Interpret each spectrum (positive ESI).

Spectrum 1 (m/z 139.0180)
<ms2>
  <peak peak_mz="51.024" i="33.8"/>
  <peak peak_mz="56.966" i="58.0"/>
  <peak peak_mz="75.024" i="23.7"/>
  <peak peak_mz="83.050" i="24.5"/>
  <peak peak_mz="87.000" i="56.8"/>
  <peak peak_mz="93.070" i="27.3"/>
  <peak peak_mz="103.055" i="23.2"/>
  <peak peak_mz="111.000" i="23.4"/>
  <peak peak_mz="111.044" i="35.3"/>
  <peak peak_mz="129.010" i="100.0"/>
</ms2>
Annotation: Likely calcium adduct ion: CaC4H7N2O+. A better scan would help confirm this. It comes off at 134 s.

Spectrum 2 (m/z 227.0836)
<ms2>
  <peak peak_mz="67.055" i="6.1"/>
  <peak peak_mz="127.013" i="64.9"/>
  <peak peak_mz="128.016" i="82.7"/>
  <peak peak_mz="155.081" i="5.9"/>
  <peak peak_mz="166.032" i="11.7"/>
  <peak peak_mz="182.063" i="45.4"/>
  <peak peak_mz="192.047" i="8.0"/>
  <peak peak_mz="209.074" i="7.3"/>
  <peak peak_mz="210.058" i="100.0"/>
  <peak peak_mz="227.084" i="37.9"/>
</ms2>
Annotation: Likely iron adduct ion: FeC9H19N2O+. It comes off at 134 s.

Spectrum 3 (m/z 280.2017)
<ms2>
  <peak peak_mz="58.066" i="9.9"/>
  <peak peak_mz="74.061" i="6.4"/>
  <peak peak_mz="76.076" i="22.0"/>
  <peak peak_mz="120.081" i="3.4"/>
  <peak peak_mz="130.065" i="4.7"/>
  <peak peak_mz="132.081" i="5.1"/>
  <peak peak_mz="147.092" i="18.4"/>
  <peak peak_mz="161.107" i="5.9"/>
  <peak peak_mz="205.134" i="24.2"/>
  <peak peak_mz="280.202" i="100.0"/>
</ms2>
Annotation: Ranked ion formulas (unconfirmed): C15H26N3O2+ 0.61. Under C15H26N3O2+: fragment formulas: 205.134 C12H17N2O+, 161.107 C10H13N2+, 147.092 C9H11N2+, 132.081 C9H10N+, 130.065 C9H8N+, 120.081 C8H10N+, 76.076 C3H10NO+, 74.061 C3H8NO+, 58.066 C3H8N+. It comes off at 135 s.

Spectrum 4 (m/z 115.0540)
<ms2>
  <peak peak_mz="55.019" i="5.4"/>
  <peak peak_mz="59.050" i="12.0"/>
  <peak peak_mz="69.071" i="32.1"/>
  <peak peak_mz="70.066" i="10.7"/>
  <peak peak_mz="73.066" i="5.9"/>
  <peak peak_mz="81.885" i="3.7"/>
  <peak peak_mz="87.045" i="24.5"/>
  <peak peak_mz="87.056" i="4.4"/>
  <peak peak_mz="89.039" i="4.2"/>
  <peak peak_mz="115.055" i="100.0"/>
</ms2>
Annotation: By mass alone: 89.039 C7H5+. It comes off at 135 s.

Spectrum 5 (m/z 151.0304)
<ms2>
  <peak peak_mz="81.071" i="3.1"/>
  <peak peak_mz="95.086" i="3.2"/>
  <peak peak_mz="105.070" i="3.4"/>
  <peak peak_mz="115.055" i="34.6" ann="C9H7+ (loss of HCl)"/>
  <peak peak_mz="116.062" i="55.3" ann="C9H8+•"/>
  <peak peak_mz="123.081" i="2.9"/>
  <peak peak_mz="128.019" i="3.0"/>
  <peak peak_mz="133.065" i="4.5"/>
  <peak peak_mz="143.061" i="3.0"/>
  <peak peak_mz="151.031" i="100.0" ann="C9H8Cl+ precursor"/>
</ms2>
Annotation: Ion formula C9H8Cl+; adduct and structure open. A better scan would help confirm this. It comes off at 137 s.

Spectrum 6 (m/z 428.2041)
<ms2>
  <peak peak_mz="55.055" i="3.7"/>
  <peak peak_mz="60.082" i="13.3" ann="C3H10N+"/>
  <peak peak_mz="86.097" i="45.2" ann="C5H12N+"/>
  <peak peak_mz="97.102" i="4.4" ann="C7H13+"/>
  <peak peak_mz="104.108" i="94.1" ann="C5H14NO+"/>
  <peak peak_mz="125.000" i="23.5" ann="C2H6O4P+"/>
  <peak peak_mz="125.096" i="3.6"/>
  <peak peak_mz="184.074" i="100.0" ann="C5H15NO4P+"/>
  <peak peak_mz="410.194" i="6.9" ann="C17H33NO8P+ (loss of H2O)"/>
  <peak peak_mz="428.205" i="45.8" ann="C17H35NO9P+ precursor"/>
</ms2>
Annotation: Probably LPC 9:1;O2, C17H34NO9P, as [M+H]+. It comes off at 137 s.

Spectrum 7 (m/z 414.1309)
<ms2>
  <peak peak_mz="67.055" i="7.3" ann="C5H7+"/>
  <peak peak_mz="101.048" i="10.6"/>
  <peak peak_mz="125.016" i="100.0" ann="C7H6Cl+"/>
  <peak peak_mz="172.061" i="20.3" ann="C7H10NO4+"/>
  <peak peak_mz="179.062" i="25.5" ann="C11H12Cl+"/>
  <peak peak_mz="190.071" i="19.5" ann="C7H12NO5+"/>
  <peak peak_mz="207.057" i="14.2" ann="C12H12ClO+"/>
  <peak peak_mz="208.082" i="16.4" ann="C7H14NO6+"/>
  <peak peak_mz="396.121" i="26.6" ann="C19H23ClNO6+ (loss of H2O)"/>
  <peak peak_mz="414.132" i="78.2" ann="C19H25ClNO7+ precursor"/>
</ms2>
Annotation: Likely formula C19H24ClNO7 ([M+H]+, ion C19H25ClNO7+). It comes off at 138 s.

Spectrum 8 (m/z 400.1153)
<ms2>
  <peak peak_mz="87.032" i="16.1"/>
  <peak peak_mz="97.029" i="17.3" ann="C5H5O2+"/>
  <peak peak_mz="125.016" i="100.0" ann="C7H6Cl+"/>
  <peak peak_mz="158.045" i="19.7" ann="C6H8NO4+"/>
  <peak peak_mz="175.048" i="10.0"/>
  <peak peak_mz="179.062" i="25.9" ann="C11H12Cl+"/>
  <peak peak_mz="207.057" i="15.6" ann="C12H12ClO+ (loss of C6H11NO6)"/>
  <peak peak_mz="364.095" i="11.3" ann="C18H19ClNO5+ (loss of 2 H2O)"/>
  <peak peak_mz="382.105" i="41.9" ann="C18H21ClNO6+ (loss of H2O)"/>
  <peak peak_mz="400.116" i="61.7" ann="C18H23ClNO7+ precursor"/>
</ms2>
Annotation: Ion formula probably C18H23ClNO7+. It comes off at 138 s.
Chance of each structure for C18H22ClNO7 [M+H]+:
  8% O=C(NC1(c2ccccc2Cl)CCCCC1=O)C1OC(O)C(O)C(O)C1O (in silico)
  3% O=C(O)C1OC(NC2(c3ccccc3Cl)CCCCC2=O)C(O)C(O)C1O (in silico)
  89% none of these

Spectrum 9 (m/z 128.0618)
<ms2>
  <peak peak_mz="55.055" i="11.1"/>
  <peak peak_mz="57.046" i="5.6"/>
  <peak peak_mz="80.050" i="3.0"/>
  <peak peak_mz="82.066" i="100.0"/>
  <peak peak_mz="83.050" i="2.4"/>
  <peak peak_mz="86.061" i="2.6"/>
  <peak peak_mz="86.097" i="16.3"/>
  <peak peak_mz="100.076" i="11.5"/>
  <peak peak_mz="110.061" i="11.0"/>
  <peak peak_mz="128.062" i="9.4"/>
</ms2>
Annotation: Unassigned. It comes off at 139 s.

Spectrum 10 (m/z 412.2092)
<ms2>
  <peak peak_mz="60.082" i="10.4" ann="C3H10N+"/>
  <peak peak_mz="67.055" i="7.7" ann="C5H7+"/>
  <peak peak_mz="71.074" i="3.6"/>
  <peak peak_mz="86.097" i="40.2" ann="C5H12N+"/>
  <peak peak_mz="104.108" i="100.0" ann="C5H14NO+"/>
  <peak peak_mz="109.102" i="7.2" ann="C8H13+"/>
  <peak peak_mz="125.000" i="21.4" ann="C2H6O4P+"/>
  <peak peak_mz="184.074" i="87.7" ann="C5H15NO4P+"/>
  <peak peak_mz="394.199" i="6.2" ann="C17H33NO7P+ (loss of H2O)"/>
  <peak peak_mz="412.210" i="51.4" ann="C17H35NO8P+ precursor"/>
</ms2>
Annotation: A weak lead: LPC 9:1;O, C17H34NO8P, [M+H]+. It comes off at 139 s.

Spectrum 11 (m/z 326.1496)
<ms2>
  <peak peak_mz="91.055" i="26.3" ann="C7H7+"/>
  <peak peak_mz="130.065" i="43.7" ann="C9H8N+ (loss of C9H12N2O3)"/>
  <peak peak_mz="204.077" i="38.5" ann="C10H10N3O2+ (loss of C8H10O)"/>
  <peak peak_mz="218.093" i="80.3" ann="C11H12N3O2+ (loss of C7H8O)"/>
  <peak peak_mz="235.095" i="48.2" ann="C11H13N3O3+•"/>
  <peak peak_mz="266.104" i="27.5"/>
  <peak peak_mz="266.129" i="56.5" ann="C16H16N3O+ (loss of C2H4O2)"/>
  <peak peak_mz="281.129" i="100.0" ann="C17H17N2O2+ (loss of CH3NO)"/>
  <peak peak_mz="294.124" i="28.3"/>
  <peak peak_mz="326.150" i="48.8" ann="C18H20N3O3+ precursor"/>
</ms2>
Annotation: Likely formula C18H19N3O3 ([M+H]+, ion C18H20N3O3+). A better scan would help confirm this. It comes off at 140 s.

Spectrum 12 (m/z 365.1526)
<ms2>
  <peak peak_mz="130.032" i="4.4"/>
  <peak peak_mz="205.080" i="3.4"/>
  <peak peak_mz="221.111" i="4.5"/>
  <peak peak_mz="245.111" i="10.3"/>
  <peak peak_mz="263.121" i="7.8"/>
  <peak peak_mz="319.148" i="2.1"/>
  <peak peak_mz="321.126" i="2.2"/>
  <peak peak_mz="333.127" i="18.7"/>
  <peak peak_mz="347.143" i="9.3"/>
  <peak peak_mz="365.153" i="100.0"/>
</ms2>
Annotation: Unassigned. It comes off at 142 s.

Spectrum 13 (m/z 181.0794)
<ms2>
  <peak peak_mz="59.991" i="5.0" ann="CH2NS+ (loss of C8H11N)"/>
  <peak peak_mz="105.070" i="25.2" ann="C8H9+ (loss of CH4N2S)"/>
  <peak peak_mz="107.073" i="14.1" ann="C7H9N+•"/>
  <peak peak_mz="122.097" i="69.0" ann="C8H12N+ (loss of CHNS)"/>
  <peak peak_mz="127.013" i="35.6"/>
  <peak peak_mz="130.065" i="6.0" ann="C9H8N+ (loss of H5NS)"/>
  <peak peak_mz="131.073" i="7.3"/>
  <peak peak_mz="137.042" i="4.4" ann="C8H9S+ (loss of CH4N2)"/>
  <peak peak_mz="164.053" i="100.0" ann="C9H10NS+ (loss of NH3)"/>
  <peak peak_mz="181.080" i="99.5" ann="C9H13N2S+ precursor"/>
</ms2>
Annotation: Likely formula C9H12N2S ([M+H]+, ion C9H13N2S+). Likely class: Benzene and substituted derivatives. It comes off at 142 s.
Chance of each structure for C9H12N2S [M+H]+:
  45% (2,6-dimethylphenyl)thiourea, Cc1cccc(C)c1NC(N)=S
  55% none of these

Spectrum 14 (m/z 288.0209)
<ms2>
  <peak peak_mz="68.050" i="13.8" ann="C4H6N+"/>
  <peak peak_mz="92.050" i="33.7" ann="C6H6N+ (loss of C4H5ClN2O3S)"/>
  <peak peak_mz="93.053" i="36.1"/>
  <peak peak_mz="108.045" i="68.9" ann="C6H6NO+ (loss of C4H5ClN2O2S)"/>
  <peak peak_mz="109.048" i="72.0"/>
  <peak peak_mz="156.012" i="83.7" ann="C6H6NO2S+ (loss of C4H5ClN2O)"/>
  <peak peak_mz="157.015" i="100.0"/>
  <peak peak_mz="158.007" i="11.8"/>
  <peak peak_mz="159.010" i="12.8" ann="C4H5N3O2S+•"/>
  <peak peak_mz="288.021" i="73.4" ann="C10H11ClN3O3S+ precursor"/>
</ms2>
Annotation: Ion formula C10H11ClN3O3S+; adduct and structure open. It comes off at 143 s.

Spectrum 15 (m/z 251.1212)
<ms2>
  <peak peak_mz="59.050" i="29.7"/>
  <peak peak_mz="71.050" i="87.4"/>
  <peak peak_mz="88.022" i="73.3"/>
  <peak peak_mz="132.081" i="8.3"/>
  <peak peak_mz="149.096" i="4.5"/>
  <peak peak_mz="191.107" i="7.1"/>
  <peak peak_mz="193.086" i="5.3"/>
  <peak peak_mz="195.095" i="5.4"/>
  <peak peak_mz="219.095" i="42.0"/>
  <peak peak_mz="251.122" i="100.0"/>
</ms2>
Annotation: Ranked ion formulas (unconfirmed): C13H19N2OS+ 0.62. Top candidate: [M+H]+ of C13H18N2OS. Under C13H19N2OS+: fragments: 219.095 C12H15N2S+, 195.095 C10H15N2S+, 149.096 C10H13O+, 132.081 C9H10N+, 88.022 C3H6NS+, 71.050 C4H7O+, 59.050 C3H7O+. Neutral losses: CH4O to 219.095. It comes off at 143 s.

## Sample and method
Species: Mus musculus
MS platform: Q Exactive Plus
This injection: method: C8 reverse phase, positive polarity, ddMS2, Q Exactive Plus; health: influenza; latitude and longitude as deposited: 35.19 N, 97.44 W; material: plasma; treatment: influenza A virus infection; extract: methanol-water then dichloromethane-methanol
Dataset: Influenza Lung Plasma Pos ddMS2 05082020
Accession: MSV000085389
